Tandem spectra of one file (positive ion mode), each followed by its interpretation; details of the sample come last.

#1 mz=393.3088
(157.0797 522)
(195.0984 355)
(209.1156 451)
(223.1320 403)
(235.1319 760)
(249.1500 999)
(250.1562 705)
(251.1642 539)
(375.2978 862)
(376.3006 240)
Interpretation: Neutral losses: H2O to 375.2978. Formula: undetermined. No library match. Retention time: 6.5 min.

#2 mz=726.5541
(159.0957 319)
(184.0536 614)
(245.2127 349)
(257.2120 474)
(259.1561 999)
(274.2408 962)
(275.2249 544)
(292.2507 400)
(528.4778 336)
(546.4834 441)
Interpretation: Formula: undetermined. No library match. Retention time: 6.5 min.

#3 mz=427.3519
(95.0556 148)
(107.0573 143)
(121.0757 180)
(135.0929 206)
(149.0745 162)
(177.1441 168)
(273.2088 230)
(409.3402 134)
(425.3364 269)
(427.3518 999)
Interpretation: Neutral losses: H2O to 409.3402. By mass alone: 121.0757 C7H9N2+. Formula: undetermined. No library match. Retention time: 6.5 min.

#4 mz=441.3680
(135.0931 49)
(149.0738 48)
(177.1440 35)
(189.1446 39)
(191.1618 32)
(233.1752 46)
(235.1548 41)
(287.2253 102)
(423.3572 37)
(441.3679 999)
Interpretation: Neutral losses: H2O to 423.3572. Formula: undetermined. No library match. Retention time: 6.6 min.

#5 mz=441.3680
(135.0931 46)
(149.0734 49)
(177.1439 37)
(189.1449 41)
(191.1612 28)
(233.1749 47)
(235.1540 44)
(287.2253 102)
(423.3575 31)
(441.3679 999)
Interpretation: Neutral losses: H2O to 423.3575. Formula: undetermined. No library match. Retention time: 6.6 min.

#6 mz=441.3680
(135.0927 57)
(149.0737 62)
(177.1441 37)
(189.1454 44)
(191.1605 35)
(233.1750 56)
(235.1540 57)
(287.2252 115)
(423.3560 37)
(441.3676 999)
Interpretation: Neutral losses: H2O to 423.3560. Formula: undetermined. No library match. Retention time: 6.6 min.

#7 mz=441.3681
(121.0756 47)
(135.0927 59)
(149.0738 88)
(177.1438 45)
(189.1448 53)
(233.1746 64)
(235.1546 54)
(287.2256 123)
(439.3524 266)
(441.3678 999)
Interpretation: By mass alone: 121.0756 C7H9N2+. Formula: undetermined. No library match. Retention time: 6.6 min.

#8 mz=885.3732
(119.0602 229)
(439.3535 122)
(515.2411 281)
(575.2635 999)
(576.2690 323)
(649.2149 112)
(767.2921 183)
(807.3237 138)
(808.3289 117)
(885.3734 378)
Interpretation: Neutral losses: C6H6 to 807.3237. By mass alone: 119.0602 C7H7N2+. Formula: undetermined. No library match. Retention time: 6.7 min.

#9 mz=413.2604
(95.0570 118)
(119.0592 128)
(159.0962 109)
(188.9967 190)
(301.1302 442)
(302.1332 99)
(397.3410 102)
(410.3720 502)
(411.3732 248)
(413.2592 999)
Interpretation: Formula: undetermined. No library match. Retention time: 6.7 min.

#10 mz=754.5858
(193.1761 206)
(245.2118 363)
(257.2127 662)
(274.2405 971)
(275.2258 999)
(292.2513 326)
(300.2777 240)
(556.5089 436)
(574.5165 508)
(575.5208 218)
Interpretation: Formula: undetermined. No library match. Retention time: 6.8 min.

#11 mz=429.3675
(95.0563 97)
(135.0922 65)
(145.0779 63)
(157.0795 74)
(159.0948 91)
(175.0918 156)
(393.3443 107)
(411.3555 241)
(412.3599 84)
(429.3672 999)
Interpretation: Neutral losses: H2O to 411.3555. Formula: undetermined. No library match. Retention time: 6.9 min.

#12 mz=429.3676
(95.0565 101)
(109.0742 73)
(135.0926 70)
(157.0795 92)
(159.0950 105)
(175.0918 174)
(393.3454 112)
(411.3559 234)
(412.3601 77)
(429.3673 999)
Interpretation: Neutral losses: H2O to 411.3559, 2 H2O to 393.3454. Formula: undetermined. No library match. Retention time: 6.9 min.

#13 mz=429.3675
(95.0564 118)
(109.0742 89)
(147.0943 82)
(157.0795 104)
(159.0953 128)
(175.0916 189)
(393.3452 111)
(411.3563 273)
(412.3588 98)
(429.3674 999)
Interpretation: Neutral losses: H2O to 411.3563, 2 H2O to 393.3452. Formula: undetermined. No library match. Retention time: 7.0 min.

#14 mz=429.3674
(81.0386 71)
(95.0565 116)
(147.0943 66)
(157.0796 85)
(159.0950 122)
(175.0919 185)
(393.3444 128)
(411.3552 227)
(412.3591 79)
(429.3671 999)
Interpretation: Neutral losses: H2O to 411.3552, 2 H2O to 393.3444. Formula: undetermined. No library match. Retention time: 7.0 min.

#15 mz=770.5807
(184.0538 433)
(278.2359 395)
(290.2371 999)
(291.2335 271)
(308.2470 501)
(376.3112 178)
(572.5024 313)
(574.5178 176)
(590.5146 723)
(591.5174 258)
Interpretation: Neutral losses: C6H12O6 to 590.5146. Formula: undetermined. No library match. Retention time: 7.0 min.

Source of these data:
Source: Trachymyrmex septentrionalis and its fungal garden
Instrument: impact HD
Sample metadata: extract: dichloromethane:methanol 2:1; latitude and longitude as deposited: 39.87 N, 74.53 W; material: fungus garden
Title: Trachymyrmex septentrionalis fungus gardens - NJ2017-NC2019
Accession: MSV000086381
